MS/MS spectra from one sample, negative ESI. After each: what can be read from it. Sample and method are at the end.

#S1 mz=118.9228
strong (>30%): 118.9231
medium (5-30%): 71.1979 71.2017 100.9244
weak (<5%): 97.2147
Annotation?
Likely inorganic or metal-containing ion. A better scan would help confirm this. The spectrum may be mixed. Retention time: 26.3 min. CE 21.5.

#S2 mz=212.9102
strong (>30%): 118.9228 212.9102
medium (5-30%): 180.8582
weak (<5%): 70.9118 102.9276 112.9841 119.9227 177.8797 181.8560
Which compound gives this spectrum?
Likely inorganic or metal-containing ion. Retention time: 26.4 min. CE 21.5.

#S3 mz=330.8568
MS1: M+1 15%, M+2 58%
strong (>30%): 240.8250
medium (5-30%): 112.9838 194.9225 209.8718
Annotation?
Likely inorganic or metal-containing ion. A better scan would help confirm this. Retention time: 26.3 min. CE 21.5.

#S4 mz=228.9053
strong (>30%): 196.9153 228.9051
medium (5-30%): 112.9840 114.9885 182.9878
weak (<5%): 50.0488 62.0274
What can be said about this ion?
Likely inorganic or metal-containing ion. Retention time: 26.4 min. CE 21.5.

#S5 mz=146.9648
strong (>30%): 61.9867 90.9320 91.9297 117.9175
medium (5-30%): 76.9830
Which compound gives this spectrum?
Likely inorganic or metal-containing ion. The spectrum may be mixed. Retention time: 26.2 min. CE 21.5.

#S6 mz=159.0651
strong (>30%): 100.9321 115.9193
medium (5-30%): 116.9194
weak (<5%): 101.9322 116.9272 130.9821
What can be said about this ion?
Likely inorganic or metal-containing ion. The spectrum may be mixed. Retention time: 26.4 min. CE 21.5.

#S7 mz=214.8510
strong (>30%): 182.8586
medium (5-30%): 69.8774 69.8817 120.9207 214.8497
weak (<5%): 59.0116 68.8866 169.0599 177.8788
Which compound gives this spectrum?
Likely inorganic or metal-containing ion. The spectrum may be mixed. Retention time: 26.3 min. CE 21.5.

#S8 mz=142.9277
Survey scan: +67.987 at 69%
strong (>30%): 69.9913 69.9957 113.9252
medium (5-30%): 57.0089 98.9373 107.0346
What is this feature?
Likely inorganic or metal-containing ion. A better scan would help confirm this. Retention time: 26.2 min. CE 21.5.

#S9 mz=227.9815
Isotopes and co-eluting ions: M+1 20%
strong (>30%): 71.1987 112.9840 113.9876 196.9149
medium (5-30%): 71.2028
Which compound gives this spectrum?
Likely inorganic or metal-containing ion. Retention time: 26.4 min. CE 21.5.

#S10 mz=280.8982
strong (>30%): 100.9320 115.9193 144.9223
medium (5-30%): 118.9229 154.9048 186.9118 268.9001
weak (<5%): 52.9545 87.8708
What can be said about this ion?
Likely inorganic or metal-containing ion. Retention time: 26.4 min. CE 21.5.

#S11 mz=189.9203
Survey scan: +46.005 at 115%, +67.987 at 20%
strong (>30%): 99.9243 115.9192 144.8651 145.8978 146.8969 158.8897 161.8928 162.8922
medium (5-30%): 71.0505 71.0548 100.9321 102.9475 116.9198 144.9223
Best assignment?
Likely inorganic or metal-containing ion. Retention time: 26.4 min. CE 21.5.

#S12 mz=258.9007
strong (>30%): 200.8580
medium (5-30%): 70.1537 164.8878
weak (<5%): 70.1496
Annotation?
Likely inorganic or metal-containing ion. A better scan would help confirm this. Retention time: 26.3 min. CE 21.5.

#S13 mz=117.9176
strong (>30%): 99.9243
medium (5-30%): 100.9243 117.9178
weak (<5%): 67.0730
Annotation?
Likely inorganic or metal-containing ion. A better scan would help confirm this. The spectrum may be mixed. Retention time: 26.3 min. CE 21.5.

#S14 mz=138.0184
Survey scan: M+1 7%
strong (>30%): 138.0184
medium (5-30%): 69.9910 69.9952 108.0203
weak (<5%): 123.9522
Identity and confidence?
Likely inorganic or metal-containing ion. A better scan would help confirm this. Retention time: 26.4 min. CE 21.5.

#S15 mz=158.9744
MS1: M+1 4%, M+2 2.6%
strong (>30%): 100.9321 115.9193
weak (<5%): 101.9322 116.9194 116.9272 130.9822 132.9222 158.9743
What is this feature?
Likely inorganic or metal-containing ion. Retention time: 26.4 min. CE 21.5.

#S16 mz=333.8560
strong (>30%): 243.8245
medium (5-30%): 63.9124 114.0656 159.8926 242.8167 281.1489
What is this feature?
Likely inorganic or metal-containing ion. A better scan would help confirm this. Retention time: 26.2 min. CE 21.5.

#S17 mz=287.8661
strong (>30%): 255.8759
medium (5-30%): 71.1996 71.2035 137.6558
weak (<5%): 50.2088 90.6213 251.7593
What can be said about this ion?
Likely inorganic or metal-containing ion. A better scan would help confirm this. Retention time: 26.2 min. CE 21.5.

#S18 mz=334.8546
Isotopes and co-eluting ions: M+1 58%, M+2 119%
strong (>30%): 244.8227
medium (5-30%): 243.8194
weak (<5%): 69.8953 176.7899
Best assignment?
Likely inorganic or metal-containing ion. Retention time: 26.4 min. CE 21.5.

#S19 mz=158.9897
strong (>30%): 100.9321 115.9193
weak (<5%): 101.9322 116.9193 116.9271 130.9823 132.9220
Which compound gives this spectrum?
Likely inorganic or metal-containing ion. The spectrum may be mixed. Retention time: 26.4 min. CE 21.5.

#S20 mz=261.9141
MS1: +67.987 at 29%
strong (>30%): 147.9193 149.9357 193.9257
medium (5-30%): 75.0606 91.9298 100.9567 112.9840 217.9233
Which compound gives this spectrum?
Likely inorganic or metal-containing ion. Retention time: 26.4 min. CE 21.5.

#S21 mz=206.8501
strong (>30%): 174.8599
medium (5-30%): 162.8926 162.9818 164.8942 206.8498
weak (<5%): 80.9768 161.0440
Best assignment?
Likely inorganic or metal-containing ion. Retention time: 26.4 min. CE 21.5.

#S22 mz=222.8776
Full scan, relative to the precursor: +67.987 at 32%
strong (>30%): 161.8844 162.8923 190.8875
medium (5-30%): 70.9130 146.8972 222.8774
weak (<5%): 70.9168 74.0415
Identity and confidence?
Likely inorganic or metal-containing ion. Retention time: 26.4 min. CE 21.5.

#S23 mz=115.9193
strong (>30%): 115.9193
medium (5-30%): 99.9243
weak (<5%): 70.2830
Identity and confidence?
Likely inorganic or metal-containing ion. A better scan would help confirm this. Retention time: 26.4 min. CE 21.5.

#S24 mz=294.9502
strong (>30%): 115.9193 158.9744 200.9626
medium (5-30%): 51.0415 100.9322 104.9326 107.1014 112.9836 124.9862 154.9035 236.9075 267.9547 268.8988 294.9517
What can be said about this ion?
Likely inorganic or metal-containing ion. Retention time: 26.4 min. CE 21.5.

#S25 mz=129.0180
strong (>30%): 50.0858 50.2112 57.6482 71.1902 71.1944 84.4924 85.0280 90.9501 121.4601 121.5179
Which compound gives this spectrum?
Likely inorganic or metal-containing ion. A better scan would help confirm this. The spectrum may be mixed. Retention time: 26.3 min. CE 21.5.

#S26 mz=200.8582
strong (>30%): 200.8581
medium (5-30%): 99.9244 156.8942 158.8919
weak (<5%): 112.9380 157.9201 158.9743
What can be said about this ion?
Likely inorganic or metal-containing ion. The spectrum may be mixed. Retention time: 26.4 min. CE 21.5.

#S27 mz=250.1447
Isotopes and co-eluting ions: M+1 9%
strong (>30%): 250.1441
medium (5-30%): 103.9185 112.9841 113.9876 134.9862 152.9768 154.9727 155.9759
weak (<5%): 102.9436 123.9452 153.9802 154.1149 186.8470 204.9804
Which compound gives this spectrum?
Likely inorganic or metal-containing ion. Retention time: 26.4 min. CE 21.5.

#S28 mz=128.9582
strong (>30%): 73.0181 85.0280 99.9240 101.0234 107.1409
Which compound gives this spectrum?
Likely inorganic or metal-containing ion. A better scan would help confirm this. The spectrum may be mixed. Retention time: 26.3 min. CE 21.5.

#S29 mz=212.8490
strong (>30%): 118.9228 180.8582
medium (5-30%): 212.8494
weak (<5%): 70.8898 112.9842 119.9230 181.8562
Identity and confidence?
Likely inorganic or metal-containing ion. The spectrum may be mixed. Retention time: 26.4 min. CE 21.5.

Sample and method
Organism or sample type: Solanum lycopersicum
MS platform: Thermo Q Exactive Plus Orbitrap
Treatment: hypoxia (48 h waterlogging)
Strain: Moneymaker
Method: C30 reversed phase, negative mode
Material: roots
Extract: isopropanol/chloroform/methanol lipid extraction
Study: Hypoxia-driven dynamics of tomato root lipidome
